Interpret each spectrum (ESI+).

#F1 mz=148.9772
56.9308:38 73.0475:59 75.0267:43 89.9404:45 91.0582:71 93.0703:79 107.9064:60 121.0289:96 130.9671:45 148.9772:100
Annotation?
Likely inorganic or metal-containing ion. A better scan would help confirm this. Observed at 1009 s.

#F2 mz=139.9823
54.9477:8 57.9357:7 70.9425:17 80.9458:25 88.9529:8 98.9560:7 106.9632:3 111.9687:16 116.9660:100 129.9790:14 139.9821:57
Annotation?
Likely inorganic or metal-containing ion. Observed at 1010 s.

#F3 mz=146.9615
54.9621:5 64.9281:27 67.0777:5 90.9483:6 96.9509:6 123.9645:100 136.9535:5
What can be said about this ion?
Likely inorganic or metal-containing ion. A better scan would help confirm this. Observed at 1010 s.

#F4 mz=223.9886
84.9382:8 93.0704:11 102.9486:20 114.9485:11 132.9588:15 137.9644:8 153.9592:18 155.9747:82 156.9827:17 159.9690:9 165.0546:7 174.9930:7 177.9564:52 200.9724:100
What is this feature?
Likely inorganic or metal-containing ion. Observed at 1010 s.

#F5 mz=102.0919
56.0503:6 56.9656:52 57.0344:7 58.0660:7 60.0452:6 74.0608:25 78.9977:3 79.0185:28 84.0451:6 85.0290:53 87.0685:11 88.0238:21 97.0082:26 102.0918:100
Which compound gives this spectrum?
Best ion formula, uncertain: C5H12NO+. Some main peaks are unassigned, so the spectrum may be mixed. Observed at 1010 s.

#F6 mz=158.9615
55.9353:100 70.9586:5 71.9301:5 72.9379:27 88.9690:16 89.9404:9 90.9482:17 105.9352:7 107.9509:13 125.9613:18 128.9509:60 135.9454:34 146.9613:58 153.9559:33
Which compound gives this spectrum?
Likely inorganic or metal-containing ion. Observed at 1010 s.

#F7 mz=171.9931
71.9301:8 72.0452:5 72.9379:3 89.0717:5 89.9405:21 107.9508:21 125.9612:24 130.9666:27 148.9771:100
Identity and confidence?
Likely inorganic or metal-containing ion. Observed at 1010 s.

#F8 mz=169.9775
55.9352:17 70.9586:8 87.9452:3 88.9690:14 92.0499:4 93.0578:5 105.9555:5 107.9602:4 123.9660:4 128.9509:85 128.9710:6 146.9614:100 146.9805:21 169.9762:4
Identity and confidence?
Likely inorganic or metal-containing ion. Observed at 1011 s.

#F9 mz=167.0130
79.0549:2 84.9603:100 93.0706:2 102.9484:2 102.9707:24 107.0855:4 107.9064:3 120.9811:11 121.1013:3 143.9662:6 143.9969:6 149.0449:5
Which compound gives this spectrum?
Likely inorganic or metal-containing ion. Observed at 1011 s.

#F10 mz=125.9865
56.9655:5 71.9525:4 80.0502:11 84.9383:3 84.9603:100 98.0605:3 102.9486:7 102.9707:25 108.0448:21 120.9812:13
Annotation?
Likely calcium adduct ion: CaC3H4NO2+. Observed at 1011 s.

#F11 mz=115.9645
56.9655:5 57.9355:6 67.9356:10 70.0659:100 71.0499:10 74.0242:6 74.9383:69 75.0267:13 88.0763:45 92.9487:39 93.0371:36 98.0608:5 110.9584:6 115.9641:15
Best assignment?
Likely nickel adduct ion: NiC2H4NO+. A better scan would help confirm this. Observed at 1011 s.

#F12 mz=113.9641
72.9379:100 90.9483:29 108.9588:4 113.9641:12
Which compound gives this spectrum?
Likely iron adduct ion: FeC2H4NO+. Observed at 1011 s.

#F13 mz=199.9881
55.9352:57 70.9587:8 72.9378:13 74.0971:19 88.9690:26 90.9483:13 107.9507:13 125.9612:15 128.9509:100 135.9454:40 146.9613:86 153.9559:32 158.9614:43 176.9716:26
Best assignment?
Likely inorganic or metal-containing ion. Observed at 1011 s.

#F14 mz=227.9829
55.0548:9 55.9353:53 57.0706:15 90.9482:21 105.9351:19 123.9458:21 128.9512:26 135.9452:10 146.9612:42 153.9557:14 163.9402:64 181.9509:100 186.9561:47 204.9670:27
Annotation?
Likely inorganic or metal-containing ion. Observed at 1012 s.

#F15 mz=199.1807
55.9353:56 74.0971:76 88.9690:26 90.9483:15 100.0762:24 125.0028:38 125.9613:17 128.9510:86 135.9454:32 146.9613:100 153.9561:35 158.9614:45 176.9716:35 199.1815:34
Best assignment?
Best ion formula, uncertain: C11H23N2O+. The call may need more than this one scan. Some main peaks are unassigned, so the spectrum may be mixed. Observed at 1012 s.

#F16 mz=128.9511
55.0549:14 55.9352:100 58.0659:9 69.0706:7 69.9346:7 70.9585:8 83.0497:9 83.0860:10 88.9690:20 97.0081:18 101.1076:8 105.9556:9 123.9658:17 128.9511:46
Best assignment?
Likely inorganic or metal-containing ion. A better scan would help confirm this. Observed at 1013 s.

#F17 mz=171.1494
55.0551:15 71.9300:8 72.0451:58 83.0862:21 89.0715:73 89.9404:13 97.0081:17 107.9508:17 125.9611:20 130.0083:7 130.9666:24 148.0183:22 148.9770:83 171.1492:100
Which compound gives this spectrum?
Best ion formula, uncertain: C9H19N2O+. Observed at 1013 s.

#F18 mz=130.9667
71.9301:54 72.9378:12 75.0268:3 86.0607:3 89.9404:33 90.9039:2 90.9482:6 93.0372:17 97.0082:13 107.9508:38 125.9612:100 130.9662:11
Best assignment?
Likely inorganic or metal-containing ion. Observed at 1013 s.

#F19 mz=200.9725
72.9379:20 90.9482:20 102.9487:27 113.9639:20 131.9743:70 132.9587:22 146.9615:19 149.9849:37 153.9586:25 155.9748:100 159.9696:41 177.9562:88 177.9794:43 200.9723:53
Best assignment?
Likely inorganic or metal-containing ion. Observed at 1013 s.

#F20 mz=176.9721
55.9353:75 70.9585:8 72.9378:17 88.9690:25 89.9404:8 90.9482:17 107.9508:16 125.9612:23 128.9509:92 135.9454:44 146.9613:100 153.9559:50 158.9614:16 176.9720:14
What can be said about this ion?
Likely inorganic or metal-containing ion. Observed at 1013 s.

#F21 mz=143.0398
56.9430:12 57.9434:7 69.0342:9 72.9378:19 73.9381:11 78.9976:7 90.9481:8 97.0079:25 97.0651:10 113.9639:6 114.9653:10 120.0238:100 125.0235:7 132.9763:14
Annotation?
No confident match or formula. Observed at 1013 s.

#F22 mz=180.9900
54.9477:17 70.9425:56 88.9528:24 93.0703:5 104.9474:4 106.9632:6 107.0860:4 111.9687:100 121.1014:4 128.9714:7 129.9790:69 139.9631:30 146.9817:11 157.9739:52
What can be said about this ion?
Likely inorganic or metal-containing ion. Observed at 1014 s.

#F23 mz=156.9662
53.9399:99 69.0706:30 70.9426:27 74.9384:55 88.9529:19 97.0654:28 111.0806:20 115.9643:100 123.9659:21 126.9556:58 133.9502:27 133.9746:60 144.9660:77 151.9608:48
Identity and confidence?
Likely inorganic or metal-containing ion. Observed at 1014 s.

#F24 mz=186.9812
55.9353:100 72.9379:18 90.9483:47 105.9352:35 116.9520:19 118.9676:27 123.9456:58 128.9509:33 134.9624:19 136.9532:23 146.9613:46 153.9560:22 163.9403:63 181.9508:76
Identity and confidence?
Likely inorganic or metal-containing ion. Observed at 1014 s.

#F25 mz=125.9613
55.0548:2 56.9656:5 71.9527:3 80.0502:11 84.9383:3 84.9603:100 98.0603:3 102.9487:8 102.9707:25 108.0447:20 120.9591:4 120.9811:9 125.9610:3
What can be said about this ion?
Likely inorganic or metal-containing ion. Observed at 1014 s.

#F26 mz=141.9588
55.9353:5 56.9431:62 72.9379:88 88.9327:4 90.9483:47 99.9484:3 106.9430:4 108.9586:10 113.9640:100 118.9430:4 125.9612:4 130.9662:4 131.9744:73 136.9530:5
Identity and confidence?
Likely inorganic or metal-containing ion. Observed at 1014 s.

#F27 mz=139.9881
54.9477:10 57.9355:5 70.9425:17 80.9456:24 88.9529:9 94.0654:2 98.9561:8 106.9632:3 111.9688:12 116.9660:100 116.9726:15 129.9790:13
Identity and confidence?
Likely inorganic or metal-containing ion. Observed at 1015 s.

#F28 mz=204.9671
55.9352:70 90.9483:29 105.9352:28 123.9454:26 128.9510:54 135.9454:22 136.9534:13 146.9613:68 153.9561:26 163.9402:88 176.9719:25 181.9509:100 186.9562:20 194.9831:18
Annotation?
Likely inorganic or metal-containing ion. Observed at 1015 s.

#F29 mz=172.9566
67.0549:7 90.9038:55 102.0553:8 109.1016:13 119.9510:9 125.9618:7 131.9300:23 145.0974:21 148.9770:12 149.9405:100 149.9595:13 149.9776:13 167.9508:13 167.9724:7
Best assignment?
Likely inorganic or metal-containing ion. Observed at 1015 s.

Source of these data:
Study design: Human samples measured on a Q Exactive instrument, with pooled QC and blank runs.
Method: Q Exactive
Run type: blank
Study: data grenoble-08-06-2020-blabla
Repository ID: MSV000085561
